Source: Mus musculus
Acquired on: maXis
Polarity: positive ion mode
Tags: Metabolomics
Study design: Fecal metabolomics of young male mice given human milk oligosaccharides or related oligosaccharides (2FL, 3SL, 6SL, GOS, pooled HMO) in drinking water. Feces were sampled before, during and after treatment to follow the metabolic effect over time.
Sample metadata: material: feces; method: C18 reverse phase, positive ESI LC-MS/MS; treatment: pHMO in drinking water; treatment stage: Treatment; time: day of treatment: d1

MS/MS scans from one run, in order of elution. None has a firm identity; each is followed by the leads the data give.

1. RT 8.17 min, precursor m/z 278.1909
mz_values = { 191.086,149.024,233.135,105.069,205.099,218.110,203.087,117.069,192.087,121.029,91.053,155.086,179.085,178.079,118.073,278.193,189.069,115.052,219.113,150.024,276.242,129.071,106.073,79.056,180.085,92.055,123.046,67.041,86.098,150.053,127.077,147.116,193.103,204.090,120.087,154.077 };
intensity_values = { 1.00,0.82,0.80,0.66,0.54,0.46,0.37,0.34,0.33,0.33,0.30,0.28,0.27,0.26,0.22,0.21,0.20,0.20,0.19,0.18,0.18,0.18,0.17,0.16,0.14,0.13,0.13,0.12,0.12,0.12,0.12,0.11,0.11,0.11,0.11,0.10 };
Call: Ion formula C20H24N+; adduct and structure open. Some main peaks are unassigned, so the spectrum may be mixed.

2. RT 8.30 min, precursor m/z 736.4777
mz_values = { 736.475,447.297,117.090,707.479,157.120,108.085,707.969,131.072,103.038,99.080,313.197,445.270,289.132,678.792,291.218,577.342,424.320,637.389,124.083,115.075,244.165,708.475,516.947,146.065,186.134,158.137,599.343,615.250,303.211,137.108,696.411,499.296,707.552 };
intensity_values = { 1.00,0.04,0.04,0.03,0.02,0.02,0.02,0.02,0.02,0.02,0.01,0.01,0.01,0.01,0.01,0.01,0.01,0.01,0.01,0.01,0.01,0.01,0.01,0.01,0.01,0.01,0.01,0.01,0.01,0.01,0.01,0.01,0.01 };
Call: Fragments with one fitting formula: 137.108 C8H13N2+, 103.038 C4H7O3+. Formula: undetermined. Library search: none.

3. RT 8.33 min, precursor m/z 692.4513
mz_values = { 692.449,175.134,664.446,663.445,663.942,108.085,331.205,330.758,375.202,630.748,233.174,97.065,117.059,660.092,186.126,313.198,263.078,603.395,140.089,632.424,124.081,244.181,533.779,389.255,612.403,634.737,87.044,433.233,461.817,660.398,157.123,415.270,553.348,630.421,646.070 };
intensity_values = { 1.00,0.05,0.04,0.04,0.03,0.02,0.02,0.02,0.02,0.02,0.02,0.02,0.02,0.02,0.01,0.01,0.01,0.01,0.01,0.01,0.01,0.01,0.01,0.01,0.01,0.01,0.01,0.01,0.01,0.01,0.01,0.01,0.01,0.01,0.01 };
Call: Fragments with one fitting formula: 157.123 C9H17O2+, 87.044 C4H7O2+. Formula: undetermined. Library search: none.

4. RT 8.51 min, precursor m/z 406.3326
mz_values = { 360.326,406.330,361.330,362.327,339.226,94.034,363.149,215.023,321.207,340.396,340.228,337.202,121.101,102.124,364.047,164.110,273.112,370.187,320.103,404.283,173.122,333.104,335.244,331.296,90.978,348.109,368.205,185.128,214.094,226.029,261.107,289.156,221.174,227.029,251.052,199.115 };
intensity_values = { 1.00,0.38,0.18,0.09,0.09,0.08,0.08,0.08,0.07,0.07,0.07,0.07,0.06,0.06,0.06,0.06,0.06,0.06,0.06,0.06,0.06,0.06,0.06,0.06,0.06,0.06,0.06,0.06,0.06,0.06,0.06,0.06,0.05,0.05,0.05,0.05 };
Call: Best ion formula, uncertain: C25H44NO3+. (p = 0.85).
Peaks: 121.101 C9H13+; 360.326 C24H42NO+ loss of CH2O2; 406.330 C25H44NO3+ (precursor)

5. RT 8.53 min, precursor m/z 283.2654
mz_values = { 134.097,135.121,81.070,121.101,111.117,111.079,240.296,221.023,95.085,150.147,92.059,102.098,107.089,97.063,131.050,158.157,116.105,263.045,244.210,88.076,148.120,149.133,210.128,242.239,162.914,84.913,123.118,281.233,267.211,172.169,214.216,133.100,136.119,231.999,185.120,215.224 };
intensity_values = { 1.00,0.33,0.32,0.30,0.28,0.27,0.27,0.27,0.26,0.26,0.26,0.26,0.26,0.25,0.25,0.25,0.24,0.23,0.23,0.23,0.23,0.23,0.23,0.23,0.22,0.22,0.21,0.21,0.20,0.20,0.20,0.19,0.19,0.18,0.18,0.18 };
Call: Ion formula C18H35O2+; adduct and structure open. This scan alone may not settle the call. Some main peaks are unassigned, so the spectrum may be mixed.

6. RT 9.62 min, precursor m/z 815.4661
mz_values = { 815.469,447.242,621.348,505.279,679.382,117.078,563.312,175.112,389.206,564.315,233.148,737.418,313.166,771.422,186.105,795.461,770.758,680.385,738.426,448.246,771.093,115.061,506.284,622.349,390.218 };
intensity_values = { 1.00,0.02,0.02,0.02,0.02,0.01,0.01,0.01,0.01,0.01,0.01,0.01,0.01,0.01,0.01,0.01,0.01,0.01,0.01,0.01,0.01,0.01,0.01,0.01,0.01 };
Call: Mass differences fit HF to 795.461, C6H6 to 737.418. Formula: undetermined. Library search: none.

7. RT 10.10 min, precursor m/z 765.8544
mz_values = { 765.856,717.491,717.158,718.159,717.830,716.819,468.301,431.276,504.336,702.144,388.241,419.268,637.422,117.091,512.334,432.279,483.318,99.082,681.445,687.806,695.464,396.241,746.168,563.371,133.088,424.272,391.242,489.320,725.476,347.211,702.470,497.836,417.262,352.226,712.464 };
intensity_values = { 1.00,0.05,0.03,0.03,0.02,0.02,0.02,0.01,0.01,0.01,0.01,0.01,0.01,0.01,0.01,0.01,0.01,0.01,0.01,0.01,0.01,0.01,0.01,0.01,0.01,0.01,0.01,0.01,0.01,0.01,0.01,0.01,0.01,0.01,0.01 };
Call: Mass differences fit C6H6 to 687.806. Fragments with one fitting formula: 99.082 C6H11O+. Formula: undetermined. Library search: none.

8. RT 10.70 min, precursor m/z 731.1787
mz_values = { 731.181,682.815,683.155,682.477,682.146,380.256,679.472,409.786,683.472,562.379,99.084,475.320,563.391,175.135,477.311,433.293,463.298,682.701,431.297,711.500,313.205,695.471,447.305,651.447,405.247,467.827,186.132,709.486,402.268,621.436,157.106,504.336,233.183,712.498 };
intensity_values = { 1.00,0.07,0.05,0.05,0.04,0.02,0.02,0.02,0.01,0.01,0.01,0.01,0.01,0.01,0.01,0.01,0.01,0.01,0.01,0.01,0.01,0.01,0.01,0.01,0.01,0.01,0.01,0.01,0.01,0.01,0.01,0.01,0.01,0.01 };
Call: Best ion formula, uncertain: C32H36NaO18+. This scan alone may not settle the call.

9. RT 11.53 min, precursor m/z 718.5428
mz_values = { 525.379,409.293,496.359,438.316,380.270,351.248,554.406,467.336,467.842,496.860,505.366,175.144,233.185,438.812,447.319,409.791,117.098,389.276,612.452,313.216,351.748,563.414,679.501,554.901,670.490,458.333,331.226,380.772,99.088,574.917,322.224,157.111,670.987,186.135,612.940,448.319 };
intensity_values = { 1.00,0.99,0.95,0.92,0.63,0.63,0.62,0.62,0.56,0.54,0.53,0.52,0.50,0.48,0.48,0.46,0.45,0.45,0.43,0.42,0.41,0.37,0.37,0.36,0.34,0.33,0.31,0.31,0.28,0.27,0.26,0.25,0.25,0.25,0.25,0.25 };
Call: Best ion formula, uncertain: C39H77NO8P+. This scan alone may not settle the call.

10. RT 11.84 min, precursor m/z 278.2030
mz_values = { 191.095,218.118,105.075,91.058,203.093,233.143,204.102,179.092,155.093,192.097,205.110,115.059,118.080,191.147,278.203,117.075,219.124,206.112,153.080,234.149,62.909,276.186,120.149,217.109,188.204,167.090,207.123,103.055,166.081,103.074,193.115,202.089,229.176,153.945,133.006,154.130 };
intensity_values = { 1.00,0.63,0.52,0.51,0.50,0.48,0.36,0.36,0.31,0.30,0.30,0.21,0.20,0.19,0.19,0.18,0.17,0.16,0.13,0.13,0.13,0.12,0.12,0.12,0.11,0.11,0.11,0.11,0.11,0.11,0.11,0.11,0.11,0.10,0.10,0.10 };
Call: Formula: undetermined. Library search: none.

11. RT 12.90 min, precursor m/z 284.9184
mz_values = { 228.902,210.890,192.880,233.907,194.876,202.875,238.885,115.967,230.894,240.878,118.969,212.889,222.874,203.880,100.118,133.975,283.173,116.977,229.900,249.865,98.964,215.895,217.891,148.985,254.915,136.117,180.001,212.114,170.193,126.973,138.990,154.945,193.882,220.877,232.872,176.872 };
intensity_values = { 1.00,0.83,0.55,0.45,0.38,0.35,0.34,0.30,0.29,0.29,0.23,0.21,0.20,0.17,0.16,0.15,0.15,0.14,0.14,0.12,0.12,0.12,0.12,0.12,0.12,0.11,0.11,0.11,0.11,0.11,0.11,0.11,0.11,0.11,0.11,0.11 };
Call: Likely inorganic or metal-containing ion. This scan alone may not settle the call. (p = 0.78)

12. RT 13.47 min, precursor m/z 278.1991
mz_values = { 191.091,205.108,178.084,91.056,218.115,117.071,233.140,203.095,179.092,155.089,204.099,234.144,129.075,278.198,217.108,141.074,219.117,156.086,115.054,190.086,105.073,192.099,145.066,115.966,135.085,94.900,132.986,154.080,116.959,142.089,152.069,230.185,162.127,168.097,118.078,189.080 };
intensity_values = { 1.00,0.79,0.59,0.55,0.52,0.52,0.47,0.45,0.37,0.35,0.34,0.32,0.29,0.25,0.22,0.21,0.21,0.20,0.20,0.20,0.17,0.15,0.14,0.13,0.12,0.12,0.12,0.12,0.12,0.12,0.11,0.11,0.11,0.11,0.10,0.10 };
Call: Mass differences fit C2H7N to 233.140. Formula: undetermined. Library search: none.

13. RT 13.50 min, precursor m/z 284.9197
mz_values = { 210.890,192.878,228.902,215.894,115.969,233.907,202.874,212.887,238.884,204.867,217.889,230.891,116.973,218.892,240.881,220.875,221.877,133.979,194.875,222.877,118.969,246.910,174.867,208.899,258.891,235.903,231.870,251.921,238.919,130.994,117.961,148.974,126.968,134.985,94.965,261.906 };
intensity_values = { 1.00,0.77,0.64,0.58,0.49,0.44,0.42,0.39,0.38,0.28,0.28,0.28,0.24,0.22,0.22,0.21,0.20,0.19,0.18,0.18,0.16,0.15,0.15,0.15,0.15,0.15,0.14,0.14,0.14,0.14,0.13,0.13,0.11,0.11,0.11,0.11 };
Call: Likely inorganic or metal-containing ion. This scan alone may not settle the call. (p = 0.78)

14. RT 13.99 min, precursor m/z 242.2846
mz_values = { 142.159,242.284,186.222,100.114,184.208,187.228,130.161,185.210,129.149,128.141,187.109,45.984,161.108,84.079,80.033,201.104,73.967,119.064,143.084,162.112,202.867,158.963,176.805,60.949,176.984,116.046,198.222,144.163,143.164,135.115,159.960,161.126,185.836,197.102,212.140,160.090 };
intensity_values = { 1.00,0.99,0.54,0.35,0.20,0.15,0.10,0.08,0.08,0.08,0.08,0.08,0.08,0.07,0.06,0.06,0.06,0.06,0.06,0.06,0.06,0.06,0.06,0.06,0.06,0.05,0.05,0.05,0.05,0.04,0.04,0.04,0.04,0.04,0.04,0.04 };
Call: Ion formula C16H36N+; adduct and structure open. Class: Organonitrogen compounds. This scan alone may not settle the call. (p = 0.98).
Peaks: 142.159 C9H20N+; 186.222 C12H28N+ loss of C4H8; 198.222 C13H28N+ loss of C3H8; 242.284 C16H36N+ (precursor)

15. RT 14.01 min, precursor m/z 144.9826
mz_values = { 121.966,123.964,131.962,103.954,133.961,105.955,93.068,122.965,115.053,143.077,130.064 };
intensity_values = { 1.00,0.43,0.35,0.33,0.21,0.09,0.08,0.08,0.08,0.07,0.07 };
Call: Likely inorganic or metal-containing ion. (p = 0.80)
